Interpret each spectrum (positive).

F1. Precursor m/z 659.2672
107.0479:54 (C7H7O+), 133.0891:51
181.0480:999 (C9H9O4+), 182.0523:62
199.0592:107 (C9H11O5+), 337.1044:103 (C20H17O5+)
343.0988:83, 345.1730:44 (C13H29O10+)
347.1803:52, 349.1559:60 (C26H21O+)
349.1949:83 (C27H25+), 365.1335:67 (C22H21O5+)
366.1402:45, 656.3405:57
Best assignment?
Ion C34H43O13+, likely [M+H]+ of C34H42O13; structure open. Estimated probability 0.74. Retention time: 4.1 min.
Ranked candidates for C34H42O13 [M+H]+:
COc1cc(C(=O)OCC2OC(OC(CCc3ccc(O)cc3)CC(O)CCc3ccc(O)cc3)C(O)C(O)C2O)cc(OC)c1O (in silico): 13%
not listed: 87%

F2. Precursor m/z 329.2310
97.1015:74 (C7H13+), 105.0329:295 (C7H5O+)
105.0689:49 (C8H9+), 107.0857:82 (C8H11+)
109.1013:64 (C8H13+), 119.0854:62 (C9H11+)
125.0935:64, 139.1103:106 (C9H15O+ (C9H18O4 lost))
149.0592:999 (C9H9O2+ (C9H24O3 lost)), 149.0978:69
157.1203:61 (C9H17O2+ (C9H16O3 lost)), 193.1207:140
211.1329:182 (C12H19O3+ (C6H14O2 lost)), 293.2092:145 (C18H29O3+ (2 H2O lost))
Best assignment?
Ion C18H33O5+, likely [M+H]+ of C18H32O5; structure open. Estimated probability 0.80. Retention time: 5.0 min.

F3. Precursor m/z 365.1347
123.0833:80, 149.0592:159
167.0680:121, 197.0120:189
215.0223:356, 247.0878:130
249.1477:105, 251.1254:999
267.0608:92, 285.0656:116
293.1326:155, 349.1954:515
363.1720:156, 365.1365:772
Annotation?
Tentative composition C20H22NaO5+. This scan alone may not settle the call. Retention time: 3.8 min.

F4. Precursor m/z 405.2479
97.1009:415 (C7H13+), 107.0849:172 (C8H11+)
109.1030:129, 125.0953:999 (C8H13O+)
143.1032:151, 153.0897:251 (C9H13O2+)
171.1013:344 (C9H15O3+), 189.1125:479 (C9H17O4+)
217.1427:514 (C11H21O4+ (C9H16O4 lost)), 227.1269:466 (C12H19O4+ (C8H18O4 lost))
245.1374:703 (C12H21O5+ (C8H16O3 lost)), 293.2067:131 (C18H29O3+ (C2H8O5 lost))
369.2255:134 (C20H33O6+ (2 H2O lost)), 387.2364:382 (C20H35O7+ (H2O lost))
Which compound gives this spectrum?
Tentative composition C20H37O8+. Retention time: 4.7 min.

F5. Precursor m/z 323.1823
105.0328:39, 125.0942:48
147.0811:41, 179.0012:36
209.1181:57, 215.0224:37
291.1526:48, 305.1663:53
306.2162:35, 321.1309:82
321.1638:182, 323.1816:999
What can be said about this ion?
Ion formula C16H28NaO5+; adduct and structure open. This scan alone may not settle the call. Retention time: 4.1 min.

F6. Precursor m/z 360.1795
105.0336:863 (C7H5O+), 106.0366:104
139.0768:79, 141.0904:65 (C8H13O2+)
149.0902:52, 151.0700:67
161.0927:65, 163.0747:999 (C10H11O2+ (C10H15NO3 lost))
164.0787:158, 259.0851:78
277.0940:72
Best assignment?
Tentatively Di(propylene glycol) dibenzoate, CC(COCC(C)OC(=O)c1ccccc1)OC(=O)c1ccccc1 (C20H22O5, [M+NH4]+). Likely class: Benzene and substituted derivatives. Estimated probability 0.62. Retention time: 4.0 min.
Ranked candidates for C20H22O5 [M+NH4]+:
Di(propylene glycol) dibenzoate, CC(COCC(C)OC(=O)c1ccccc1)OC(=O)c1ccccc1: 62%
2-(2-benzoyloxypropoxy)propyl benzoate, CC(COC(=O)c1ccccc1)OCC(C)OC(=O)c1ccccc1: 14%
2-(1-benzoyloxypropan-2-yloxy)propyl benzoate, CC(COC(=O)c1ccccc1)OC(C)COC(=O)c1ccccc1: 6%
3-(3-benzoyloxypropoxy)propyl benzoate, O=C(OCCCOCCCOC(=O)c1ccccc1)c1ccccc1: 4%
not listed: 14%

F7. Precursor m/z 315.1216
105.0336:277 (C7H5O+ benzoyl), 149.0587:999 (C9H9O2+ from *CCOC(=O)c1ccccc1)
150.0631:100
Which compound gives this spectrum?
[M+H]+ of C18H18O5, probably Diethylene glycol dibenzoate, O=C(OCCOCCOC(=O)c1ccccc1)c1ccccc1. This scan alone may not settle the call. Estimated probability 0.80. Retention time: 4.4 min.
Ranked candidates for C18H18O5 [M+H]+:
Diethylene glycol dibenzoate, O=C(OCCOCCOC(=O)c1ccccc1)c1ccccc1: 80%
not listed: 20%

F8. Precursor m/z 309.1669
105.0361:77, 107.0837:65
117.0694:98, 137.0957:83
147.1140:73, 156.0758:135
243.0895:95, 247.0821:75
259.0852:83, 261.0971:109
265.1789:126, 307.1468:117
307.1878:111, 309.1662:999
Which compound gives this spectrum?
Tentative composition C17H25O5+. This scan alone may not settle the call. Retention time: 4.0 min.

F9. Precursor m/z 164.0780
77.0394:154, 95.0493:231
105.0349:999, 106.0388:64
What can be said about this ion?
Tentative composition C10H11O2+. The selected precursor is its M+1 isotope peak. Retention time: 4.5 min.

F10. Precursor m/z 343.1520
105.0332:999 (C7H5O+), 107.0845:54 (C8H11+)
119.0845:64 (C9H11+), 123.0815:62 (C8H11O+)
125.0962:52 (C8H13O+), 149.0597:119 (C9H9O2+ (C11H14O3 lost))
150.0628:52, 163.0746:860 (C10H11O2+ (C10H12O3 lost))
163.1143:61, 164.0783:93
179.0718:47, 247.0854:52
285.0968:56, 293.2095:72
What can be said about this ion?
Ion C20H23O5+, likely [M+H]+ of C20H22O5; structure open. Estimated probability 0.80. Retention time: 5.0 min.
Ranked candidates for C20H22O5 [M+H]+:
Di(propylene glycol) dibenzoate, CC(COCC(C)OC(=O)c1ccccc1)OC(=O)c1ccccc1: 30%
2-(2-benzoyloxypropoxy)propyl benzoate, CC(COC(=O)c1ccccc1)OCC(C)OC(=O)c1ccccc1: 16%
3-(3-benzoyloxypropoxy)propyl benzoate, O=C(OCCCOCCCOC(=O)c1ccccc1)c1ccccc1: 12%
2-(1-benzoyloxypropan-2-yloxy)propyl benzoate, CC(COC(=O)c1ccccc1)OC(C)COC(=O)c1ccccc1: 8%
not listed: 34%

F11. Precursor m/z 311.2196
105.0334:440 (C7H5O+), 107.0876:65
109.0655:43 (C7H9O+), 119.0851:73 (C9H11+ (C9H20O4 lost))
123.0774:49, 125.0600:52 (C7H9O2+ (C11H22O2 lost))
125.0956:71 (C8H13O+ (C10H18O3 lost)), 135.0818:64
137.0968:83 (C9H13O+ (C9H18O3 lost)), 149.0587:999 (C9H9O2+ (C9H22O2 lost))
149.0938:106 (C10H13O+ (C8H18O3 lost)), 155.1034:54
163.1144:44, 267.1253:65
Best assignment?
Ion C18H31O4+, likely [M+H]+ of C18H30O4; structure open. Estimated probability 0.73. Retention time: 4.4 min.

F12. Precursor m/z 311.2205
91.0560:110, 95.0841:137 (C7H11+)
105.0335:344 (C7H5O+), 109.1028:94
119.0859:110 (C9H11+ (C9H20O4 lost)), 125.0595:102 (C7H9O2+ (C11H22O2 lost))
133.1003:114 (C10H13+ (C8H18O4 lost)), 139.1110:105 (C9H15O+ (C9H16O3 lost))
145.1001:83 (C11H13+ (C7H18O4 lost)), 149.0593:999 (C9H9O2+ (C9H22O2 lost))
151.1099:93 (C10H15O+ (C8H16O3 lost)), 165.0890:128 (C10H13O2+ (C8H18O2 lost))
235.0818:138, 309.1993:124
Which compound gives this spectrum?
Ion formula C18H31O4+; adduct and structure open. This scan alone may not settle the call. Estimated probability 0.97. Retention time: 4.9 min.

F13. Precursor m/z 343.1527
95.0494:69 (C6H7O+), 105.0335:985 (C7H5O+)
106.0346:95, 119.0866:53 (C9H11+)
123.0791:51 (C8H11O+), 125.0948:68 (C8H13O+)
149.0938:74 (C10H13O+ (C10H10O4 lost)), 151.1098:42 (C10H15O+ (C10H8O4 lost))
153.0863:66, 163.0747:999 (C10H11O2+ (C10H12O3 lost))
163.1091:98 (C11H15O+ (C9H8O4 lost)), 164.0774:121
215.0235:44, 249.1808:62
Best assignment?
Tentatively Di(propylene glycol) dibenzoate, CC(COCC(C)OC(=O)c1ccccc1)OC(=O)c1ccccc1 (C20H22O5, [M+H]+). Likely class: Benzene and substituted derivatives. Estimated probability 0.59. Retention time: 4.4 min.
Ranked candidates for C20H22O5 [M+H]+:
Di(propylene glycol) dibenzoate, CC(COCC(C)OC(=O)c1ccccc1)OC(=O)c1ccccc1: 59%
2-(2-benzoyloxypropoxy)propyl benzoate, CC(COC(=O)c1ccccc1)OCC(C)OC(=O)c1ccccc1: 11%
3-(3-benzoyloxypropoxy)propyl benzoate, O=C(OCCCOCCCOC(=O)c1ccccc1)c1ccccc1: 10%
2-(1-benzoyloxypropan-2-yloxy)propyl benzoate, CC(COC(=O)c1ccccc1)OC(C)COC(=O)c1ccccc1: 9%
not listed: 11%

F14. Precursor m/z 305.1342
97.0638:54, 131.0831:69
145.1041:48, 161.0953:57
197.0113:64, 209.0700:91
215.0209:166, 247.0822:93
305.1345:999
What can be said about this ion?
Tentative composition C15H22NaO5+. This scan alone may not settle the call. Retention time: 3.8 min.

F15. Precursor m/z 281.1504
105.0309:88, 107.0486:145 (C7H7O+ (C12H14O lost))
121.0656:89 (C8H9O+ (C11H12O lost)), 165.0687:105 (C13H9+ (C6H12O2 lost))
183.0814:115 (C13H11O+ (C6H10O lost)), 193.0621:89 (C14H9O+ (C5H12O lost))
197.0582:419 (C13H9O2+ (C6H12 lost)), 199.0746:171 (C13H11O2+ (C6H10 lost))
211.0732:999 (C14H11O2+ (C5H10 lost)), 212.0772:95
213.0880:95 (C14H13O2+ (C5H8 lost)), 215.0207:108
225.0903:240 (C15H13O2+ (C4H8 lost)), 281.1489:121
Identity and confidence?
Tentative composition C19H21O2+. Estimated probability 0.79. Retention time: 4.1 min.
Ranked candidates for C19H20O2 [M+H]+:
4-O-Methylhonokiol, C=CCc1ccc(O)c(-c2ccc(OC)c(CC=C)c2)c1: 11%
4-(4-methoxy-2-prop-2-enylphenyl)-2-prop-2-enylphenol, C=CCc1cc(-c2ccc(OC)cc2CC=C)ccc1O: 6%
not listed: 83%

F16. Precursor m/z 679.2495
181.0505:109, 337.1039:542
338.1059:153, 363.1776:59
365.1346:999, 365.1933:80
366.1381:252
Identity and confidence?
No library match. Candidate ion formulas, none certain: C29H43O18+ 0.23. Retention time: 4.1 min.

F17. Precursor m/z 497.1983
117.0688:100 (C9H9+), 131.0839:100
175.1114:185 (C12H15O+), 235.1348:77
259.0927:801, 260.0977:129
261.1082:999, 262.1120:111
317.1351:155 (C16H22NaO5+ (C6H12O6 lost)), 377.1586:205
437.1758:507 (C20H30NaO9+ (C2H4O2 lost)), 438.1793:105
495.2496:110, 497.2009:496 (C22H34NaO11+ (precursor))
Best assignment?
Ion C22H34NaO11+, likely [M+Na]+ of C22H34O11; structure open. This scan alone may not settle the call. Estimated probability 0.91. Retention time: 4.8 min.

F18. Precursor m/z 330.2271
105.0334:278 (C7H5O+), 125.0591:56 (C7H9O2+)
149.0592:999 (C9H9O2+ (C8H23NO3 lost)), 150.0614:96
191.1064:49, 209.1162:139
What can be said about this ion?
Ion C17H32NO5+, likely [M+NH4]+ of C17H28O5; structure open. This scan alone may not settle the call. Estimated probability 0.76. Retention time: 4.3 min.

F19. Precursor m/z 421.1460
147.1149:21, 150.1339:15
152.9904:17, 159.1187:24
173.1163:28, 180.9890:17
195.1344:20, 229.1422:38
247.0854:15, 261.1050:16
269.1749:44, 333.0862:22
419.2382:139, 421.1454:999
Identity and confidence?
Tentative composition C19H26NaO9+. This scan alone may not settle the call. Retention time: 4.5 min.

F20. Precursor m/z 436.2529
125.0950:591 (C8H13O+), 157.0861:364 (C8H13O3+)
189.1097:293 (C9H17O4+), 213.1116:902 (C11H17O4+)
215.0196:289, 227.1253:999 (C12H19O4+)
231.1230:734 (C11H19O5+), 245.1373:752 (C12H21O5+ (C8H17NO4 lost))
319.1509:906 (C18H23O5+ (C2H15NO4 lost)), 383.2119:353
401.2141:756 (C20H33O8+ (H2O + NH3 lost)), 402.2249:362
433.2177:556, 433.2566:750
Best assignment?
Tentative composition C20H38NO9+. Estimated probability 0.74. Retention time: 4.6 min.

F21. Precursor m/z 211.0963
77.0393:63 (C6H5+ phenyl), 93.0710:46 (C7H9+ (C4H6O4 lost))
95.0494:105 (C6H7O+ (C5H8O3 lost)), 105.0337:999 (C7H5O+ benzoyl)
106.0380:83, 107.0857:46 (C8H11+ (C3H4O4 lost))
115.0046:41, 149.0585:505 (C9H9O2+ from *CCOC(=O)c1ccccc1)
175.0626:41, 185.0854:44
193.0704:42, 201.0790:77
203.0979:58
What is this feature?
[M+H]+ of C11H14O4, probably 2-(2-Hydroxyethoxy)ethyl benzoate, O=C(OCCOCCO)c1ccccc1. Estimated probability 0.72. Retention time: 4.2 min.
Ranked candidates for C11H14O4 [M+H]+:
2-(2-Hydroxyethoxy)ethyl benzoate, O=C(OCCOCCO)c1ccccc1: 72%
not listed: 28%

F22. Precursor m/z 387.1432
107.0463:543, 123.0813:565 (C8H11O+)
125.1022:532, 149.0594:489 (C9H9O2+)
234.0658:614, 235.0807:510 (C9H15O7+ (C12H8 lost))
249.0850:494, 265.0811:635
276.0780:510, 277.0862:527 (C18H13O3+ (C3H10O4 lost))
287.0721:777 (C19H11O3+ (C2H12O4 lost)), 305.0680:646
337.1009:999, 385.2182:570
What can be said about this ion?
Tentative composition C21H23O7+. Estimated probability 0.60. Retention time: 4.2 min.
Ranked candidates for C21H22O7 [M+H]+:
COc1cc(C2Oc3c(OC)cc(C=CC=O)cc3C2CO)cc(OC)c1O: 20%
COC1OC2COC(c3ccccc3)OC2C(O)C1OC(=O)c1ccccc1: 3%
not listed: 77%

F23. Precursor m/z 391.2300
107.0854:404 (C8H11+), 111.0803:678 (C7H11O+)
125.0980:623, 139.0722:389
157.0863:772 (C8H13O3+), 175.0940:738 (C8H15O4+)
189.1100:650 (C9H17O4+), 213.1118:772 (C11H17O4+ (C8H18O4 lost))
217.1396:874, 231.1198:785 (C11H19O5+ (C8H16O3 lost))
245.1343:720 (C12H21O5+ (C7H14O3 lost)), 355.2091:417 (C19H31O6+ (2 H2O lost))
373.2165:999 (C19H33O7+ (H2O lost)), 389.1932:837
Best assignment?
Tentative composition C19H35O8+. Retention time: 4.4 min.

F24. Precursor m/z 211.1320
81.0351:63, 81.0707:48 (C6H9+ (C6H10O3 lost))
93.0686:47 (C7H9+ (C5H10O3 lost)), 95.0505:110 (C6H7O+ (C6H12O2 lost))
95.0836:65 (C7H11+ (C5H8O3 lost)), 105.0116:55
105.0339:999 (C7H5O+ (C5H14O2 lost)), 105.0689:101 (C8H9+ (C4H10O3 lost))
129.0698:66 (C10H9+ (C2H10O3 lost)), 131.0848:54 (C10H11+ (C2H8O3 lost))
149.0585:677 (C9H9O2+ (C3H10O lost)), 203.0571:50
Identity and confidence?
Ion C12H19O3+, likely [M+H]+ of C12H18O3; structure open. This scan alone may not settle the call. Estimated probability 0.76. Retention time: 5.0 min.

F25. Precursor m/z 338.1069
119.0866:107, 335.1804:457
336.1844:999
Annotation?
Tentative composition C18H18NaO5+. The selected precursor is its M+1 isotope peak. Retention time: 4.3 min.

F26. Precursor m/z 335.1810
95.0490:23 (C6H7O+), 105.0329:114 (C7H5O+)
106.0363:73, 149.0591:368 (C9H9O2+ (C8H19NaO3 lost))
150.0629:218, 151.0589:56 (C5H11O5+ (C12H17Na lost))
179.0037:25, 181.0477:91
197.0141:28, 215.0221:75
285.0646:40, 333.1678:54
333.2019:26, 335.1819:999 (C17H28NaO5+ (precursor))
Best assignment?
Tentative composition C17H28NaO5+. Another ion of the same compound would help confirm this. Estimated probability 0.60. Retention time: 3.9 min.

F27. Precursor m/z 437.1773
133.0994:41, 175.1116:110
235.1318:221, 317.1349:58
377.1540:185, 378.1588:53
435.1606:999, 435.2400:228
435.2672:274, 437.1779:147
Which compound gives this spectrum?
Ion C20H30NaO9+, likely [M+Na]+ of C20H30O9; structure open. Retention time: 4.8 min.

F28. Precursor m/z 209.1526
77.0396:85 (C6H5+ (C7H16O2 lost)), 95.0858:63 (C7H11+ (C6H10O2 lost))
105.0345:999 (C7H5O+ (C6H16O lost)), 105.0714:58
135.1179:56 (C10H15+ (C3H6O2 lost)), 149.0573:450
169.0737:77, 193.0697:53
What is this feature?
Ion formula C13H21O2+; adduct and structure open. This scan alone may not settle the call. Estimated probability 0.96. Retention time: 4.8 min.

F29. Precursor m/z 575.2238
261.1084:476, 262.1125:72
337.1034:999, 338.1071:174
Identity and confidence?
Tentative composition C31H36NaO9+. Estimated probability 0.60. Retention time: 4.6 min.

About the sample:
Species: Homo sapiens
Acquired on: maXis
Preparation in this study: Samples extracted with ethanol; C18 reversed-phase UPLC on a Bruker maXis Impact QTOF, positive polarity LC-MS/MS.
Clinical group: healthy late preterm infant
Method: C18 RP-UPLC maXis Impact positive mode
Material: skin swab
Accession: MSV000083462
